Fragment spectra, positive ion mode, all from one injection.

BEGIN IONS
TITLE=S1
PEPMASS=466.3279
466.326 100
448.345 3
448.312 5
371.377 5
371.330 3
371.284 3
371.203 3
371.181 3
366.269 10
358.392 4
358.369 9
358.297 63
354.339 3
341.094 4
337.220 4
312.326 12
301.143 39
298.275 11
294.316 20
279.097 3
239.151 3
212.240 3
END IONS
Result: Composition C23H49NO6P+; not identified further. This scan alone may not settle the call. Eluted at 2.8 min.

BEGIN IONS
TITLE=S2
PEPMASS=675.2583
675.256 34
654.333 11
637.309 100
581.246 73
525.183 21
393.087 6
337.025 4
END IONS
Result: Tentative composition C33H50KO8P2+. Eluted at 2.7 min.

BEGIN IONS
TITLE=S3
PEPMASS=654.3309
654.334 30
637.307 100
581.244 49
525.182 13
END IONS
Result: Tentatively CC(C)(C)c1ccc(OP2(=O)OCC3(CO2)COP(=O)(Oc2ccc(C(C)(C)C)cc2C(C)(C)C)OC3)c(C(C)(C)C)c1 (C33H50O8P2, [M+NH4]+). Eluted at 2.7 min.
Ranked candidates for C33H50O8P2 [M+NH4]+: CC(C)(C)c1ccc(OP2(=O)OCC3(CO2)COP(=O)(Oc2ccc(C(C)(C)C)cc2C(C)(C)C)OC3)c(C(C)(C)C)c1: 63%; none of these: 37%
Fragment ions: m/z 525.182 C25H35O8P2+; m/z 581.244 C29H43O8P2+ (C4H11N lost); m/z 637.307 C33H51O8P2+ (NH3 lost); m/z 654.334 C33H54NO8P2+ precursor

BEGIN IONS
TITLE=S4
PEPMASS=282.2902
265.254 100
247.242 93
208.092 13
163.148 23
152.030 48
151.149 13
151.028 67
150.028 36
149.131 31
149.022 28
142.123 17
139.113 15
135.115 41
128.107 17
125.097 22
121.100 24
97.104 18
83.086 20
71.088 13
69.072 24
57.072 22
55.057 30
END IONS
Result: Fragments with one fitting formula: 151.149 C11H19+, 83.086 C6H11+. Eluted at 2.6 min.

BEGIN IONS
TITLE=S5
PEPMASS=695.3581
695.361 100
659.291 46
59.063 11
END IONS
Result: Tentative composition C35H57N2O8P2+. This ion alone may not settle the call. Eluted at 2.5 min.

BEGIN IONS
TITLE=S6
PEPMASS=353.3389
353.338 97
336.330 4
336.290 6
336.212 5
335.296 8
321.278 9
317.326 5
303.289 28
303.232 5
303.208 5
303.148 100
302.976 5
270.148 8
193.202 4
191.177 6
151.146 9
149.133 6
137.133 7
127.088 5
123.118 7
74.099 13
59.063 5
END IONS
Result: Fragments with one fitting formula: 149.133 C11H17+, 137.133 C10H17+, 127.088 C6H11N2O+. Eluted at 2.8 min.

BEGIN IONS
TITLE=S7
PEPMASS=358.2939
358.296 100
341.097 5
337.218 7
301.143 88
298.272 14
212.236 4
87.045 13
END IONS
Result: Tentative composition C20H40NO4+. Possibly formed in the source. Eluted at 2.8 min.

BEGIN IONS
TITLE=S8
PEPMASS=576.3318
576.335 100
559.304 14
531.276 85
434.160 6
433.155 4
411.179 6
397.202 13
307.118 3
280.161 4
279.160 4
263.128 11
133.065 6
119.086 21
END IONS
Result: Candidate ion formulas, none certain: C35H46NO6+, score 0.56. Under C35H46NO6+: peaks explained: 559.304 C35H43O6+, 531.276 C33H39O6+, 434.160 C25H24NO6+, 411.179 C24H27O6+, 397.202 C24H29O5+, 307.118 C16H19O6+, 279.160 C16H23O4+, 263.128 C15H19O4+, 133.065 C9H9O+, 119.086 C9H11+. Precursor loses NH3 to 559.304, C2H7N to 531.276. Eluted at 2.8 min.

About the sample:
Run type: pooled QC
Dataset: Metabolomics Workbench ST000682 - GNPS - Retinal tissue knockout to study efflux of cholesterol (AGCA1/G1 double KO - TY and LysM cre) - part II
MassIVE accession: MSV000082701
